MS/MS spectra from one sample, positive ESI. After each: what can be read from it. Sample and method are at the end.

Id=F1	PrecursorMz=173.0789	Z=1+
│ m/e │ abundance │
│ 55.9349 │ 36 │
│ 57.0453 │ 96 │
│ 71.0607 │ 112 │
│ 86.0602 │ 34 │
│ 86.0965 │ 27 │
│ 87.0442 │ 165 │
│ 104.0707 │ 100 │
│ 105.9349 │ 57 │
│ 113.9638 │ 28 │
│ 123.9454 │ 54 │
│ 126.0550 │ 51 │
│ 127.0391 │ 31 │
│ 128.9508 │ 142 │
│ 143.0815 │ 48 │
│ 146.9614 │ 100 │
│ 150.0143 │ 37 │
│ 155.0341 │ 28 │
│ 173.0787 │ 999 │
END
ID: The ion at 87.0442 would be the monomer if this is a proton-bound dimer. Small ions: 143.0815 C6H11N2O2+, 104.0707 C4H10NO2+, 71.0607 C3H7N2+, 57.0453 C2H5N2+. Formula: undetermined. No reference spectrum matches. It comes off at 25 s.

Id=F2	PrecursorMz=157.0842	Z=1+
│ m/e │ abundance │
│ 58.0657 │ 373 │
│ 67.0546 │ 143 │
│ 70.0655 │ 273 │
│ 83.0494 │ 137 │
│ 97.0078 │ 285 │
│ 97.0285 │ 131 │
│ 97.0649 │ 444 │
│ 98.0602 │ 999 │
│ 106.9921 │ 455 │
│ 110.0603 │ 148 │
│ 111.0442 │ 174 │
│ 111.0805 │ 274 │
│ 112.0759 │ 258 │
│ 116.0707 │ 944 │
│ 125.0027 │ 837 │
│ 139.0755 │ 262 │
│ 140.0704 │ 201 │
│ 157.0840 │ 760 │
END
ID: Small ions: 116.0707 C5H10NO2+. Formula: undetermined. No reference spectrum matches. It comes off at 24 s.

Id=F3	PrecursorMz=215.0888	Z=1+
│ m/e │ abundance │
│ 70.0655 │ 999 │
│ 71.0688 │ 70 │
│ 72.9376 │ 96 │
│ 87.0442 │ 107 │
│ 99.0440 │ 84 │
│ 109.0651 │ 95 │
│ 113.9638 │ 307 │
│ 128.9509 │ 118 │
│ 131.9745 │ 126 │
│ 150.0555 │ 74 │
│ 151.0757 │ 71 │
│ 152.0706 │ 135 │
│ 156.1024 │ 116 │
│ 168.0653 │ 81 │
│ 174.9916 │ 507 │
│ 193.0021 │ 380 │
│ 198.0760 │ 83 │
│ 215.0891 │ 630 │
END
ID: Small ions: 87.0442 C4H7O2+, 70.0655 C4H8N+. Formula: undetermined. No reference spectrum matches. It comes off at 25 s.

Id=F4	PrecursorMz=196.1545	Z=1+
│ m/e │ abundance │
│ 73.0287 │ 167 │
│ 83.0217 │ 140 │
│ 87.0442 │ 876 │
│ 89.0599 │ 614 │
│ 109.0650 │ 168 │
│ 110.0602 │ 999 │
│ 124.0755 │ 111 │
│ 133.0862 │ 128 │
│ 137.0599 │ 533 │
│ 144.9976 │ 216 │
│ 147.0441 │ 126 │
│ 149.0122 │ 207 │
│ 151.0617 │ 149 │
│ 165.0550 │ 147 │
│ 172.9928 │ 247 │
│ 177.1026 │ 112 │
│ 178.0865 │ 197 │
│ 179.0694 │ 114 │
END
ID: Tentative composition C8H22NO4+. It comes off at 25 s.

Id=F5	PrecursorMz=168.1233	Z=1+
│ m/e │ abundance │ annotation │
│ 84.9599 │ 437 │  │
│ 89.0598 │ 999 │ C4H9O2+ │
│ 90.0631 │ 45 │  │
│ 102.9704 │ 91 │  │
│ 105.0335 │ 56 │  │
│ 107.0704 │ 55 │ C4H11O3+ │
│ 109.0286 │ 43 │  │
│ 109.0648 │ 39 │  │
│ 120.9809 │ 32 │  │
│ 130.9819 │ 87 │  │
│ 133.0860 │ 100 │ C6H13O3+ │
│ 141.0547 │ 97 │  │
│ 144.9976 │ 194 │  │
│ 149.1071 │ 36 │  │
│ 150.0916 │ 52 │  │
│ 151.0865 │ 73 │  │
│ 151.0968 │ 459 │ C6H15O4+ │
│ 152.1000 │ 44 │  │
END
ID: [M+NH4]+ of C6H14O4; best candidate, uncertain: Triethylene glycol, OCCOCCOCCO. Estimated probability 0.69. It comes off at 26 s.
Chance of each structure for C6H14O4 [M+NH4]+: Triethylene glycol, OCCOCCOCCO 0.69; not listed 0.31

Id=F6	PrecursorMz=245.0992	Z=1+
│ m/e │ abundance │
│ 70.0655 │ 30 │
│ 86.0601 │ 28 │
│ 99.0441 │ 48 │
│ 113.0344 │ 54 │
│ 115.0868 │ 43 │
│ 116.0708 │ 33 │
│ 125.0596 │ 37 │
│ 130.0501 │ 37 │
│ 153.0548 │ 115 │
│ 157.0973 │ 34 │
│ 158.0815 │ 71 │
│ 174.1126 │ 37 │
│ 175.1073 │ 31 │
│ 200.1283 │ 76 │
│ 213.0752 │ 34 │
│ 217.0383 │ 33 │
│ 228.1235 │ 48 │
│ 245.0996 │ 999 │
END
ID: Small ions: 116.0708 C5H10NO2+, 115.0868 C5H11N2O+, 113.0344 C4H5N2O2+, 86.0601 C4H8NO+. Formula: undetermined. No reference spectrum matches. It comes off at 25 s.

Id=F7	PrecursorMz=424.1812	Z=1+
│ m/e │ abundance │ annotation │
│ 85.0285 │ 51 │ C4H5O2+ │
│ 121.0647 │ 41 │ C8H9O+ │
│ 127.0390 │ 34 │  │
│ 137.0596 │ 40 │  │
│ 145.0497 │ 36 │  │
│ 149.0598 │ 117 │ C9H9O2+ │
│ 155.0705 │ 50 │ C8H11O3+ │
│ 159.0442 │ 38 │  │
│ 167.0705 │ 869 │ C9H11O3+ │
│ 168.0740 │ 98 │  │
│ 177.0549 │ 607 │ C10H9O3+ │
│ 178.0578 │ 64 │  │
│ 180.0867 │ 34 │  │
│ 209.0811 │ 543 │ C11H13O4+ │
│ 210.0847 │ 58 │  │
│ 227.0918 │ 999 │ C11H15O5+ │
│ 228.0954 │ 113 │  │
│ 291.0752 │ 75 │  │
END
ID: [M+NH4]+ of C17H26O11; a weak lead is COc1cc(C(O)C(CO)OC2OC(CO)C(O)C(O)C2O)cc(OC)c1O or something close to it. Estimated probability 0.51. It comes off at 23 s.
Chance of each structure for C17H26O11 [M+NH4]+: COc1cc(C(O)C(O)CO)cc(OC)c1OC1OC(CO)C(O)C(O)C1O 0.15; COc1cc(C(O)C(CO)OC2OC(CO)C(O)C(O)C2O)cc(OC)c1O 0.13; COc1cc(C(OC2OC(CO)C(O)C(O)C2O)C(O)CO)cc(OC)c1O 0.12; COc1cc(C(O)C(O)COC2OC(CO)C(O)C(O)C2O)cc(OC)c1O 0.03; not listed 0.57

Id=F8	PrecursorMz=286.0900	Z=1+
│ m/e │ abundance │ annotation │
│ 85.0287 │ 133 │ C4H5O2+ │
│ 87.0442 │ 22 │  │
│ 106.0289 │ 95 │ C6H4NO+ │
│ 109.0285 │ 24 │  │
│ 124.0395 │ 999 │ C6H6NO2+ │
│ 125.0236 │ 25 │  │
│ 125.0429 │ 70 │  │
│ 152.0569 │ 32 │  │
│ 153.0409 │ 36 │  │
│ 153.0602 │ 29 │  │
│ 174.9916 │ 30 │  │
│ 193.0022 │ 23 │  │
│ 209.0447 │ 74 │ C10H9O5+ │
│ 227.0547 │ 29 │  │
│ 250.0711 │ 44 │ C12H12NO5+ │
│ 268.0820 │ 35 │  │
│ 269.1499 │ 23 │  │
│ 286.0919 │ 453 │ precursor │
END
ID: Ion C12H16NO7+, likely [M+H]+ of C12H15NO7; structure open. Estimated probability 0.74. It comes off at 26 s.

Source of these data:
Source: Homo sapiens
MS platform: Q Exactive
Sample: material: feces; method: C18 reverse phase, positive ESI, Q Exactive; extract: ethanol-water (9:1); time: day 4
Keywords: SEED, untargeted metabolomics, fecal
Repository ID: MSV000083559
